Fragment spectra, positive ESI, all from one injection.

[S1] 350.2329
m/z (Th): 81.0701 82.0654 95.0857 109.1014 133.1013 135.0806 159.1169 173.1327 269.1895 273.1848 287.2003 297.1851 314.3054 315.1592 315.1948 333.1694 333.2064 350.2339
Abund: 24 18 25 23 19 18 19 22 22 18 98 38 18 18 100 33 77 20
ion: [C6H9+] - [C7H11+] [C8H13+] [C10H13+] [C9H11O+] [C12H15+ (C8H17NO4 lost)] [C13H17+ (C7H15NO4 lost)] [C19H25O+ (CH7NO3 lost)] [C18H25O2+ (C2H7NO2 lost)] [C19H27O2+ (CH5NO2 lost)] [C20H25O2+ (2 H2O + NH3 lost)] - - - - [C20H29O4+ (NH3 lost)] [C20H32NO4+ precursor]
Call: C20H32NO4+; most likely C20H28O4 as [M+NH4]+. No structure assigned. (p = 0.98). It comes off at 9.3 min.

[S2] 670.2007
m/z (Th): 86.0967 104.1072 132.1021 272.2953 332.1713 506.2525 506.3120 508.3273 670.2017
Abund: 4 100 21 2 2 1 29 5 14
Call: By mass alone: 132.1021 C6H14NO2+, 104.1072 C5H14NO+. Often a marker: 104.1072 (choline); isomers are possible. No confident formula. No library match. It comes off at 9.6 min.

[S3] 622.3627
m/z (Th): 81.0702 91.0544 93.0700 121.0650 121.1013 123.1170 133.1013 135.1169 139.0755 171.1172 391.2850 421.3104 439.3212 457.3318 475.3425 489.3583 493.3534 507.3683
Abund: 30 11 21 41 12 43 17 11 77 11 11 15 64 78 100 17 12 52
ion: [C6H9+] [C7H7+] [C7H9+] [C8H9O+] [C9H13+] [C9H15+] [C10H13+] [C10H15+] [C8H11O2+] [C13H15+] [C24H39O4+] [C29H41O2+] [C29H43O3+ (CH13NO7S lost)] [C29H45O4+ (CH11NO6S lost)] [C29H47O5+ (CH9NO5S lost)] - [C29H49O6+ (CH7NO4S lost)] -
Call: Best ion formula, uncertain: C30H56NO10S+. (p = 0.75). It comes off at 9.6 min.

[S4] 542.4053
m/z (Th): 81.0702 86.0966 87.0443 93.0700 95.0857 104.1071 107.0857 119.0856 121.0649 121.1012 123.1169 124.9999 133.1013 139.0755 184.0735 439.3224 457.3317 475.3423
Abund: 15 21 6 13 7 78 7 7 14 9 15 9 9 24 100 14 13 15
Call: By mass alone: 139.0755 C8H11O2+, 133.1013 C10H13+, 123.1169 C9H15+, 121.1012 C9H13+, 121.0649 C8H9O+, 119.0856 C9H11+, 107.0857 C8H11+, 104.1071 C5H14NO+, 95.0857 C7H11+, 93.0700 C7H9+, 87.0443 C4H7O2+, 86.0966 C5H12N+, 81.0702 C6H9+. Often a marker: 104.1071 (choline); isomers are possible. No confident formula. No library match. It comes off at 9.6 min.

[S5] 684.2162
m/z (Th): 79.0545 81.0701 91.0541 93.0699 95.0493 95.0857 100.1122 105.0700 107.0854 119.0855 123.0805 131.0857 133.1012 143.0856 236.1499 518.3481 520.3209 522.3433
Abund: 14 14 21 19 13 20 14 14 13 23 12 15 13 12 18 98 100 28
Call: By mass alone: 143.0856 C11H11+, 133.1012 C10H13+, 131.0857 C10H11+, 123.0805 C8H11O+, 119.0855 C9H11+, 107.0854 C8H11+, 105.0700 C8H9+, 100.1122 C6H14N+, 95.0857 C7H11+, 95.0493 C6H7O+, 93.0699 C7H9+, 91.0541 C7H7+, 81.0701 C6H9+, 79.0545 C6H7+. Often a marker: 91.0541 (benzyl or tropylium); isomers are possible. No confident formula. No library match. It comes off at 9.8 min.

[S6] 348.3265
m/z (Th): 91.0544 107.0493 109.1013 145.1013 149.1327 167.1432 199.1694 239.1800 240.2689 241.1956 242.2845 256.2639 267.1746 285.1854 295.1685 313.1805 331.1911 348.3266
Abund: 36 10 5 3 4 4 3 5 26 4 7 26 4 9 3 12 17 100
ion: [C7H7+] [C7H7O+] [C8H13+] [C11H13+] [C11H17+ (C12H25NO lost)] [C11H19O+ (C12H23N lost)] - - [C16H34N+ (C7H8O lost)] - [C16H36N+ (C7H6O lost)] [C16H34NO+ (C7H8 lost)] - - - - - [C23H42NO+ precursor]
Call: C23H42NO+; most likely C23H42NO as [M]+. No structure assigned. Class: Benzene and substituted derivatives. (p = 0.84). It comes off at 9.8 min.
Structure candidates for C23H42NO [M]+, most likely first: CCCCCCCCCCCCC(O)C[N+](C)(C)Cc1ccccc1 (in silico), p=0.11; other, p=0.89

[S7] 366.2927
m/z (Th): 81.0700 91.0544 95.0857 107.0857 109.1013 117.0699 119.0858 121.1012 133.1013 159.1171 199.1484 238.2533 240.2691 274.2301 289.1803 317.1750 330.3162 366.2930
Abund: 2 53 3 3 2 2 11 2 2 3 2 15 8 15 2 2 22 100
ion: - [C7H7+] [C7H11+] [C8H11+] - [C9H9+] [C9H11+] - - [C12H15+] - [C16H32N+ (C7H9Cl lost)] [C16H34N+ (C7H7Cl lost)] [C16H33ClN+ (C7H8 lost)] - - [C23H40N+ (HCl lost)] [C23H41ClN+ precursor]
Call: C23H41ClN+; most likely C23H41ClN as [M]+. No structure assigned. (p = 0.82). It comes off at 10.0 min.
Structure candidates for C23H41ClN [M]+, most likely first: CCCCCCCCCCCCCC(Cl)[N+](C)(C)Cc1ccccc1 (in silico), p=0.11; CCCCCCCCCCCCC(Cl)C[N+](C)(C)Cc1ccccc1 (in silico), p=0.04; other, p=0.85

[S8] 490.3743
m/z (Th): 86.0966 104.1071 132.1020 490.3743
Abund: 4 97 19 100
ion: - [C5H14NO+] [C6H14NO2+] [C26H52NO7+ precursor]
Call: [M+H]+ of C26H51NO7; probably LDGCC 16:0, CCCCCCCCCCCCCCCC(=O)OCC(O)COC(OCC[N+](C)(C)C)C(=O)[O-] or a near isomer. (p = 0.84). It comes off at 10.0 min.
Structure candidates for C26H51NO7 [M+H]+, most likely first: LDGCC 16:0, CCCCCCCCCCCCCCCC(=O)OCC(O)COC(OCC[N+](C)(C)C)C(=O)[O-], p=0.84; other, p=0.16

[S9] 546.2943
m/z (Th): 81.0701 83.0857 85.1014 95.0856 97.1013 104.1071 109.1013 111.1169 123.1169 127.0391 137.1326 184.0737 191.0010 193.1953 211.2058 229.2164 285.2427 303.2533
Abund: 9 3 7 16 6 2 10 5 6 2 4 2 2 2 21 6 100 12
ion: [C6H9+] - [C6H13+] [C7H11+] [C7H13+] - [C8H13+] [C8H15+] [C9H15+] - - - - - [C14H27O+] [C14H29O2+] [C17H33O3+] [C17H35O4+]
Call: Tentatively the lipid SQMG 14:0 (C23H44O11S, [M+NH4]+). (p = 0.67). It comes off at 10.0 min.

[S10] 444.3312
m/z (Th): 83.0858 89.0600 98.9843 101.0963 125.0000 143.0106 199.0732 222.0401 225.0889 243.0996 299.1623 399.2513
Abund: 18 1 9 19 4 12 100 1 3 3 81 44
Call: C24H46NO6+; most likely C24H42O6 as [M+NH4]+. No structure assigned. Much of the strong signal is not assigned to this ion. It comes off at 10.4 min.

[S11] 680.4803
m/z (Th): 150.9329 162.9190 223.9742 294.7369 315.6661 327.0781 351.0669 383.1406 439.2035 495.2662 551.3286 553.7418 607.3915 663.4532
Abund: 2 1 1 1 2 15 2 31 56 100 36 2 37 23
ion: - - - - - [C18H16O4P+] - [C22H24O4P+] [C26H32O4P+] [C30H40O4P+ (C12H27N lost)] [C34H48O4P+ (C8H19N lost)] - [C38H56O4P+ (C4H11N lost)] [C42H64O4P+ (NH3 lost)]
Call: Likely Tris(2,4-di-tert-butylphenyl)phosphate, CC(C)(C)c1ccc(OP(=O)(Oc2ccc(C(C)(C)C)cc2C(C)(C)C)Oc2ccc(C(C)(C)C)cc2C(C)(C)C)c(C(C)(C)C)c1 (C42H63O4P, [M+NH4]+). (p = 0.84). It comes off at 12.1 min.
Structure candidates for C42H63O4P [M+NH4]+, most likely first: Tris(2,4-di-tert-butylphenyl)phosphate, CC(C)(C)c1ccc(OP(=O)(Oc2ccc(C(C)(C)C)cc2C(C)(C)C)Oc2ccc(C(C)(C)C)cc2C(C)(C)C)c(C(C)(C)C)c1, p=0.84; other, p=0.16

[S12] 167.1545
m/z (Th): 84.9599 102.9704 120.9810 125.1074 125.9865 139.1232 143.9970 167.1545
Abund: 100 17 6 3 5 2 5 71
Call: Best ion formula, uncertain: C10H19N2+. The call may need more than this one scan. Much of the strong signal is not assigned to this ion. It comes off at 13.2 min.

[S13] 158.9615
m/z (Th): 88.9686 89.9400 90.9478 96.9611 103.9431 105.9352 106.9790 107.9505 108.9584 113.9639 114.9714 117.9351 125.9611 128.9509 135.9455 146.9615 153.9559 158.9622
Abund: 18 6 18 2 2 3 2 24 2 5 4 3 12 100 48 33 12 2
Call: Likely inorganic or metal-containing ion. (p = 0.80). It comes off at 13.3 min.

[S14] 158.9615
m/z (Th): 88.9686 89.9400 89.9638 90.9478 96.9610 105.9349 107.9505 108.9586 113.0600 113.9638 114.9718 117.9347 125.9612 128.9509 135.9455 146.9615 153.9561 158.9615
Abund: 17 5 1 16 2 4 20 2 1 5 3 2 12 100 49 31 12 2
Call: Likely inorganic or metal-containing ion. (p = 0.80). It comes off at 13.4 min.

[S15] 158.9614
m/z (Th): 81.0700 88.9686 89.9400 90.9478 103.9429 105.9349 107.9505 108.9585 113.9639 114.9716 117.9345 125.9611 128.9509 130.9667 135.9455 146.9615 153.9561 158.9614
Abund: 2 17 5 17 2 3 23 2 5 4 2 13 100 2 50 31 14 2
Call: Likely inorganic or metal-containing ion. (p = 0.80). It comes off at 13.5 min.

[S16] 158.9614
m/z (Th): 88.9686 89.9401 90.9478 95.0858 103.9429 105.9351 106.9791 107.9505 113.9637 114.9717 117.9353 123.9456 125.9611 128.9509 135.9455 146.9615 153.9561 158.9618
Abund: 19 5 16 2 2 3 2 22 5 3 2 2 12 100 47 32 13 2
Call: Likely inorganic or metal-containing ion. (p = 0.80). It comes off at 13.6 min.

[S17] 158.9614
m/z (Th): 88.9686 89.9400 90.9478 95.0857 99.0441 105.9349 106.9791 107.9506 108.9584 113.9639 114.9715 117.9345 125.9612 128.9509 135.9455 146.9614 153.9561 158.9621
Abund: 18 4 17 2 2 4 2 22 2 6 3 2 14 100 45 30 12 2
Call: Likely inorganic or metal-containing ion. (p = 0.80). It comes off at 13.8 min.

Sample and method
Source given for the study: Ocean Environmental Samples
Instrument: Q Exactive
Method: Q Exactive LC-MS
Title: 220420 PlumesBlooms EnvMetabOrbi
MassIVE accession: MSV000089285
